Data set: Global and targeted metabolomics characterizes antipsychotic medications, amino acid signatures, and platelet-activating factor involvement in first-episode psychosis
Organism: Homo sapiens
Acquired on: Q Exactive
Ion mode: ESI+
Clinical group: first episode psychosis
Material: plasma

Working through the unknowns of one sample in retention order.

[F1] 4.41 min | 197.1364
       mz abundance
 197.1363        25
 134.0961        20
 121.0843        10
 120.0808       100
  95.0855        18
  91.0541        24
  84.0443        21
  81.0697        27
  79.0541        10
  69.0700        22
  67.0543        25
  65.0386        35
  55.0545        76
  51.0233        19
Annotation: Tentative composition C11H18NO2+. What was isolated is the M+1 isotope of that ion. Confidence 0.73.

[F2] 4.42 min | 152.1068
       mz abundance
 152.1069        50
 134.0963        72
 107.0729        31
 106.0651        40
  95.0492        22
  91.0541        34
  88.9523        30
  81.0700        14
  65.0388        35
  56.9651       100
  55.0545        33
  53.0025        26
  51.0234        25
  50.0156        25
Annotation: Likely formula C9H13NO ([M+H]+, ion C9H14NO+). Confidence 0.93.
Peaks:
  50.0156 C4H2+•
  51.0234 C4H3+
  53.0025 C3HO+ loss of C6H13N
  55.0545 C4H7+ loss of C5H7NO
  65.0388 C5H5+ loss of C4H9NO
  81.0700 C6H9+ loss of C3H5NO
  91.0541 C7H7+ loss of C2H7NO
  95.0492 C6H7O+ loss of C3H7N
  106.0651 C7H8N+ loss of C2H6O
  107.0729 C7H9N+•
  134.0963 C9H12N+ loss of H2O
  152.1069 C9H14NO+ (precursor)

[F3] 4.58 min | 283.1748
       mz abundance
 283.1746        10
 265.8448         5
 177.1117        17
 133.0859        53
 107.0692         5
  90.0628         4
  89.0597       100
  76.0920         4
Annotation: Likely Hexaethylene glycol, OCCOCCOCCOCCOCCOCCO (C12H26O7, [M+H]+). Confidence 0.82.
Peaks:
  89.0597 C4H9O2+ (*CCOCCO)
  107.0692 C4H11O3+ (*OCCOCCO)
  133.0859 C6H13O3+ (*CCOCCOCCO)
  177.1117 C8H17O4+ (*CCOCCOCCOCCO)
  283.1746 C12H27O7+ (precursor)
Possible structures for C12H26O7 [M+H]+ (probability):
  Hexaethylene glycol, OCCOCCOCCOCCOCCOCCO: 82%
  something else: 18%

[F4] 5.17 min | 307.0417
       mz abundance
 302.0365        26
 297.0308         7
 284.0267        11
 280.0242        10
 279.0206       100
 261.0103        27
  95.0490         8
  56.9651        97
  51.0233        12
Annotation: Likely metal adduct ion. Confidence 0.52.

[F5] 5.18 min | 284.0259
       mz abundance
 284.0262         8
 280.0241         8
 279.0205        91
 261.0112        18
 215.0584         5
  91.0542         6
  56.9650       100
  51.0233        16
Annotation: By mass alone: 51.0233 C4H3+.

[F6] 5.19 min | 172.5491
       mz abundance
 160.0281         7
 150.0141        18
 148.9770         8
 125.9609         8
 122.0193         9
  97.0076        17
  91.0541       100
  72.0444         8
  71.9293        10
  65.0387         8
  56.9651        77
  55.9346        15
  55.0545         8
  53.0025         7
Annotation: Likely inorganic or metal-containing ion. A better scan would help confirm this. Confidence 0.78.

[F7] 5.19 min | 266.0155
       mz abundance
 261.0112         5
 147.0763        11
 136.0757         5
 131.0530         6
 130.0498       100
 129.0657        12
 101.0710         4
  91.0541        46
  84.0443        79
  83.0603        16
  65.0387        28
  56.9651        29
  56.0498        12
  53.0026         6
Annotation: By mass alone: 130.0498 C5H8NO3+, 129.0657 C5H9N2O2+, 84.0443 C4H6NO+, 83.0603 C4H7N2+, 65.0387 C5H5+, 56.0498 C3H6N+.

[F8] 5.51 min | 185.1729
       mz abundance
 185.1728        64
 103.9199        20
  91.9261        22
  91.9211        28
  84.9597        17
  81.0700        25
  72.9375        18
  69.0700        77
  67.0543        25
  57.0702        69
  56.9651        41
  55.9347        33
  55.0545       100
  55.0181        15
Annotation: Tentative composition C11H22NO+. What was isolated is the M+1 isotope of that ion. Confidence 0.80.

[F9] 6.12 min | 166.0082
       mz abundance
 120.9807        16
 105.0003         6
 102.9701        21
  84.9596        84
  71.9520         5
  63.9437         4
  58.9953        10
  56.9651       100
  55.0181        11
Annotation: Likely inorganic or metal-containing ion. Confidence 0.80.

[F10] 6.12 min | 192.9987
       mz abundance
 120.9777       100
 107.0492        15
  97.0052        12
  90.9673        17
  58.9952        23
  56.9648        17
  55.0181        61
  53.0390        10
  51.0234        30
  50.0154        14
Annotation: Ranked ion formulas (unconfirmed): C6H9O3S2+ (77% of fragment height). If C6H9O3S2+: fragments: 120.9777 C3H5OS2+, 90.9673 C2H3S2+, 58.9952 C2H3S+, 55.0181 C3H3O+, 53.0390 C4H5+, 51.0234 C4H3+.

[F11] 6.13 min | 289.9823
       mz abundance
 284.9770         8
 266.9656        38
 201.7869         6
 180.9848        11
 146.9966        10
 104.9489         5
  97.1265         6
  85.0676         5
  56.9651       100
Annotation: Likely inorganic or metal-containing ion. Confidence 0.80.

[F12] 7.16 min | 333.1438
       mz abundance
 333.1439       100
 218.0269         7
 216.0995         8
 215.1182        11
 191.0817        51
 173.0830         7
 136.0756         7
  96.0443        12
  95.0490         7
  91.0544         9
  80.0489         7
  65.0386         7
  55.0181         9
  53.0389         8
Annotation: Ion formula C17H21N2O5+; adduct and structure open. A better scan would help confirm this. Confidence 0.92.
Peaks:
  53.0389 C4H5+
  55.0181 C3H3O+
  65.0386 C5H5+
  80.0489 C5H6N+
  91.0544 C7H7+
  95.0490 C6H7O+
  96.0443 C5H6NO+
  136.0756 C8H10NO+
  173.0830 C11H11NO+•
  191.0817 C10H11N2O2+
  215.1182 C13H15N2O+
  333.1439 C17H21N2O5+ (precursor)
Possible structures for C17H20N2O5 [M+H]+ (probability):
  Cc1ccc2c(c1)N1C(=O)OCC1CCN(C(=O)CCC(=O)O)C2: 12%
  something else: 88%

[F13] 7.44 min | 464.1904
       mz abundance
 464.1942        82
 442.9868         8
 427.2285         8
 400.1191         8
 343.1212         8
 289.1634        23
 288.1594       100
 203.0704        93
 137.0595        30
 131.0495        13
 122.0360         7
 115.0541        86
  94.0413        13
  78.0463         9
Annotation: Ranked ion formulas (unconfirmed): C23H30NO9+ (78% of fragment height). If C23H30NO9+: assigned ions: 288.1594 C17H22NO3+, 203.0704 C12H11O3+, 137.0595 C8H9O2+, 131.0495 C9H7O+, 115.0541 C9H7+. Precursor loses C6H8O6 to 288.1594.

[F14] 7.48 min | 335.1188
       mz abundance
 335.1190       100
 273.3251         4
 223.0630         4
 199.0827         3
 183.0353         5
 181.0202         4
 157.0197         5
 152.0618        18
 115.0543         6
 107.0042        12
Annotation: Ion formula C21H20O2P+; adduct and structure open.

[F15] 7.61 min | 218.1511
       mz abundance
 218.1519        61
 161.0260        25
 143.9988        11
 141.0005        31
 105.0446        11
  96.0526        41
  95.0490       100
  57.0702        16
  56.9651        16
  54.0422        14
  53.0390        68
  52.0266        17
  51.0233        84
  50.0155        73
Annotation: Likely formula C12H21NO ([M+Na]+, ion C12H21NNaO+). Another ion of the same compound would help confirm this. Confidence 0.70.
Peaks:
  50.0155 C4H2+•
  51.0233 C4H3+
  53.0390 C4H5+
  57.0702 C4H9+
  95.0490 C6H7O+
  218.1519 C12H21NNaO+ (precursor)

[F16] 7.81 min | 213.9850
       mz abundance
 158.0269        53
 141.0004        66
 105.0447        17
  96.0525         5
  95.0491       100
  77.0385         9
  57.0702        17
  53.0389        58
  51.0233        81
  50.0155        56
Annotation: Not annotated.

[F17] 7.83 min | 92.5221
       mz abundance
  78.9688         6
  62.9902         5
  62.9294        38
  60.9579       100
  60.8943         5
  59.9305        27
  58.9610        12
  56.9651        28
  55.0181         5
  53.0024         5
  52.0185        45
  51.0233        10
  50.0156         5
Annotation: Unassigned.

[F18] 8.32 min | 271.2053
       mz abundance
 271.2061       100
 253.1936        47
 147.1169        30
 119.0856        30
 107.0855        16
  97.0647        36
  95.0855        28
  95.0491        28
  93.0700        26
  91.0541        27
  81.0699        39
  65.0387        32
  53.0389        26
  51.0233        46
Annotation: Ion formula C19H27O+; adduct and structure open. Likely class: Steroids and steroid derivatives. Confidence 1.00.
Peaks:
  51.0233 C4H3+
  53.0389 C4H5+
  65.0387 C5H5+
  81.0699 C6H9+
  91.0541 C7H7+
  93.0700 C7H9+
  95.0491 C6H7O+
  95.0855 C7H11+
  97.0647 C6H9O+
  107.0855 C8H11+
  119.0856 C9H11+
  147.1169 C11H15+
  271.2061 C19H27O+ (precursor)
Possible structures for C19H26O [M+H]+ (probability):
  CC12CCC3C(C=CC4=CCCCC43C)C1CCC2=O: 26%
  something else: 74%

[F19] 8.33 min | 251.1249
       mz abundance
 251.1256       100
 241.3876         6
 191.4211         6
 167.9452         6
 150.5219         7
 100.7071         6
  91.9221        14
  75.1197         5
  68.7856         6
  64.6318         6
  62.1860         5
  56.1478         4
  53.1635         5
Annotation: Tentative composition C12H20NaO4+. A better scan would help confirm this.

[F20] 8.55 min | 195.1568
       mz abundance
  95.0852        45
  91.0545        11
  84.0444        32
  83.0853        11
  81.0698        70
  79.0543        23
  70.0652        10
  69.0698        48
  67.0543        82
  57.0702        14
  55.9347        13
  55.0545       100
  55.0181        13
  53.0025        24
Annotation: Tentative composition C12H20NO+. What was isolated is the M+1 isotope of that ion. Confidence 0.87.

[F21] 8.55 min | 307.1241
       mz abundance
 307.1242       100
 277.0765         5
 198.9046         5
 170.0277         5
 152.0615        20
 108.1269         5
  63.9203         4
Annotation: Ranked ion formulas (unconfirmed): C21H20Cl+ (44% of fragment height).

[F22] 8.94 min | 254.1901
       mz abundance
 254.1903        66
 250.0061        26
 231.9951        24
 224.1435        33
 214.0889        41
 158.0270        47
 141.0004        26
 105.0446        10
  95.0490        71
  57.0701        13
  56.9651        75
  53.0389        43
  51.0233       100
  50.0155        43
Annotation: By mass alone: 57.0701 C4H9+, 53.0389 C4H5+, 51.0233 C4H3+.

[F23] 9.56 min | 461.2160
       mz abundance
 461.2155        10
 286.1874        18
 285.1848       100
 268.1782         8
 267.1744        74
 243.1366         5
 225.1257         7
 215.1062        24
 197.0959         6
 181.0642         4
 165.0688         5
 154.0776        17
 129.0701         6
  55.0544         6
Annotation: Likely formula C25H32O8 ([M+H]+, ion C25H33O8+). Confidence 0.85.
Peaks:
  55.0544 C4H7+
  129.0701 C10H9+
  154.0776 C12H10+•
  165.0688 C13H9+
  181.0642 C13H9O+
  197.0959 C14H13O+
  215.1062 C14H15O2+
  267.1744 C19H23O+
  285.1848 C19H25O2+
  461.2155 C25H33O8+ (precursor)

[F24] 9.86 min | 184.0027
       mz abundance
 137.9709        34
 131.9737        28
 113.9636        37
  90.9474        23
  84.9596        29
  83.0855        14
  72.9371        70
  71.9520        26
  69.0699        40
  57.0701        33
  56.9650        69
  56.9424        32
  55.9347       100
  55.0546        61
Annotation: Likely inorganic or metal-containing ion. Confidence 0.80.

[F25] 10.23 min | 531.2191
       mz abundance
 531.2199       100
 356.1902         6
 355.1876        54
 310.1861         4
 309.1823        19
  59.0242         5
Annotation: Likely formula C26H36O10 ([M+Na]+, ion C26H36NaO10+). Confidence 0.90.
Peaks:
  309.1823 C19H26NaO2+
  355.1876 C20H28NaO4+
  531.2199 C26H36NaO10+ (precursor)

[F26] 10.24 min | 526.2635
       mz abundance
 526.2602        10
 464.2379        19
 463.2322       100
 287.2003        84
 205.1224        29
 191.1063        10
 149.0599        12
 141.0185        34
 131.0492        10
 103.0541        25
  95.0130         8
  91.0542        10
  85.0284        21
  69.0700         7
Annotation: Likely formula C26H36O10 ([M+NH4]+, ion C26H40NO10+). Confidence 0.90.
Peaks:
  69.0700 C5H9+
  85.0284 C4H5O2+
  91.0542 C7H7+
  95.0130 C5H3O2+
  103.0541 C8H7+
  131.0492 C9H7O+
  141.0185 C6H5O4+
  149.0599 C9H9O2+
  191.1063 C12H15O2+
  205.1224 C13H17O2+
  287.2003 C19H27O2+
  463.2322 C25H35O8+ loss of CH5NO2
  526.2602 C26H40NO10+ (precursor)

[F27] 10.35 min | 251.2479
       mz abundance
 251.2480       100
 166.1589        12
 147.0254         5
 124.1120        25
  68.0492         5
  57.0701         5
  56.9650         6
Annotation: Tentative composition C16H31N2+. Confidence 0.69.
Peaks:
  57.0701 C4H9+
  68.0492 C4H6N+
  124.1120 C8H14N+
  166.1589 C11H20N+ loss of C5H11N
  251.2480 C16H31N2+ (precursor)

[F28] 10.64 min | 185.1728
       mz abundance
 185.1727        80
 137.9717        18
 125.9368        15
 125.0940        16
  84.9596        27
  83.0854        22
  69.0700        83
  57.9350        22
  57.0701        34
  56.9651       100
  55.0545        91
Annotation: Tentative composition C11H22NO+. What was isolated is the M+1 isotope of that ion. Confidence 0.80.

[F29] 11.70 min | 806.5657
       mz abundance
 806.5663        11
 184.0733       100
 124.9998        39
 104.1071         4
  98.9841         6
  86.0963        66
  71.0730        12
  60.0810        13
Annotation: Likely the lipid PC 38:6 (C46H80NO8P, [M+H]+). Confidence 0.81.
Peaks:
  60.0810 C3H10N+
  86.0963 C5H12N+
  98.9841 H4O4P+
  104.1071 C5H14NO+
  124.9998 C2H6O4P+
  184.0733 C5H15NO4P+
  806.5663 C46H81NO8P+ (precursor)
